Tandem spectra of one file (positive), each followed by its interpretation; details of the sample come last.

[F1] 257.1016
[159.090 | 13; 165.090 | 13; 171.078 | 14; 179.069 | 13; 186.101 | 370 [C11H12N3+ loss of C2HNO2]; 193.085 | 12; 214.096 | 205 [C12H12N3O+ loss of HNCO]; 243.049 | 12; 257.102 | 999 [C13H13N4O2+ (precursor)]]
Annotation?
[M+H]+ of C13H12N4O2, probably Lumiflavin, Cc1cc2nc3c(O)nc(=O)nc-3n(C)c2cc1C. Class: Pteridines and derivatives. RT 4.3 min.
Structure candidates for C13H12N4O2 [M+H]+, most likely first: Lumiflavin, Cc1cc2nc3c(O)nc(=O)nc-3n(C)c2cc1C, p=0.80; none of these, p=0.20

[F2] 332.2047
[89.059 | 430 [C4H9O2+]; 99.044 | 225 [C5H7O2+]; 99.080 | 186 [C6H11O+]; 137.059 | 664 [C8H9O2+]; 159.079 | 186 [C11H11O+]; 177.090 | 275 [C11H13O2+]; 181.085 | 464 [C10H13O3+]; 191.069 | 188; 191.105 | 209; 205.120 | 187 [C13H17O2+]; 219.100 | 290 [C13H15O3+]; 233.116 | 191 [C14H17O3+ loss of C2H13NO3]; 237.110 | 208 [C13H17O4+ loss of C3H13NO2]; 251.090 | 298; 251.126 | 267 [C14H19O4+ loss of C2H11NO2]; 261.111 | 254; 269.101 | 301; 279.087 | 199; 279.121 | 468; 287.147 | 999 [C14H23O6+ loss of C2H7N]; 297.095 | 370; 297.131 | 605]
Identity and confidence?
Ion C16H30NO6+, likely [M+NH4]+ of C16H26O6; structure open. A better scan would help confirm this. RT 4.2 min.

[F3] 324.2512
[81.070 | 49 [C6H9+]; 107.085 | 46 [C8H11+]; 110.059 | 73 [C6H8NO+]; 126.091 | 180 [C7H12NO+]; 141.090 | 40; 180.137 | 61 [C11H18NO+]; 217.123 | 41; 246.221 | 65 [C17H28N+ loss of C2H6O3]; 260.129 | 78; 264.230 | 131 [C17H30NO+ loss of C2H4O2]; 266.174 | 66 [C15H24NO3+ loss of C4H10]; 274.214 | 101; 278.103 | 46; 278.139 | 46; 285.182 | 48; 292.118 | 50; 292.225 | 999 [C18H30NO2+ loss of CH4O]; 294.187 | 57; 306.097 | 56; 306.133 | 165; 306.172 | 72; 324.252 | 421 [C19H34NO3+ (precursor)]]
What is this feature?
Ion C19H34NO3+, likely [M+H]+ of C19H33NO3; structure open. RT 4.3 min.

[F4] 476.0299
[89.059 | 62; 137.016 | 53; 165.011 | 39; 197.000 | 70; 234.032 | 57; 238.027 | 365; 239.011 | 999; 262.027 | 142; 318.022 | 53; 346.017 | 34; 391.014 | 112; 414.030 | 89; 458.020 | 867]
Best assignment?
Losses from the precursor: H2O to 458.020. By mass alone: 89.059 C4H9O2+. No confident formula. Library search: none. RT 4.2 min.

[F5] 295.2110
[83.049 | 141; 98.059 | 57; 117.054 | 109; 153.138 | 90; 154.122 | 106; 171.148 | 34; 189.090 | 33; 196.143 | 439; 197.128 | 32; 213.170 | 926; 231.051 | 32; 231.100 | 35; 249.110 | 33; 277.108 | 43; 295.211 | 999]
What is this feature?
By mass alone: 154.122 C9H16NO+, 153.138 C9H17N2+, 98.059 C5H8NO+, 83.049 C5H7O+. Tentative formulas, best first: C15H27N4O2+ (score 0.43, explains 65%). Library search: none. RT 4.2 min.

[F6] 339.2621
[81.070 | 407 [C6H9+]; 84.080 | 43 [C5H10N+]; 99.080 | 203 [C6H11O+]; 109.064 | 386 [C7H9O+]; 114.091 | 286 [C6H12NO+]; 131.117 | 276 [C6H15N2O+]; 141.090 | 999 [C8H13O2+]; 143.117 | 86 [C7H15N2O+]; 199.179 | 79 [C11H23N2O+]; 271.200 | 181 [C14H27N2O3+ loss of C5H8]; 339.262 | 707 [C19H35N2O3+ (precursor)]]
Identity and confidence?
Ion C19H35N2O3+, likely [M+H]+ of C19H34N2O3; structure open. RT 4.3 min.

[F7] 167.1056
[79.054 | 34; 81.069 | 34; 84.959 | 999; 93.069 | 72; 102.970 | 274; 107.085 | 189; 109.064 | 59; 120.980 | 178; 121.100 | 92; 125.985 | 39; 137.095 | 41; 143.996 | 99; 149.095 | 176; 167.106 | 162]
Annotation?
Ion C10H15O2+, likely [M+H]+ of C10H14O2; structure open. Some main peaks are unassigned, so the spectrum may be mixed. RT 4.2 min.

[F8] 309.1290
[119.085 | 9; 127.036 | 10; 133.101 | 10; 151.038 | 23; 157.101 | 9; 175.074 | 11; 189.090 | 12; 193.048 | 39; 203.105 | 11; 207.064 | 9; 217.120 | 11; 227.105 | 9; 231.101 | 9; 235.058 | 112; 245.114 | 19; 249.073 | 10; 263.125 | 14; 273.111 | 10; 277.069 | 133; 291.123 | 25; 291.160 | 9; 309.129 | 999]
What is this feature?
Ion formula C14H22NaO6+; adduct and structure open. Another ion of the same compound would help confirm this. RT 4.2 min.

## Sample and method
Source given for the study: environmental samples
MS platform: Q Exactive
Setting: BEAST 2018 mesocosm experiment
Bloom: 3
Extract: PPL solid-phase extraction
Material: seawater dissolved organic matter
Title: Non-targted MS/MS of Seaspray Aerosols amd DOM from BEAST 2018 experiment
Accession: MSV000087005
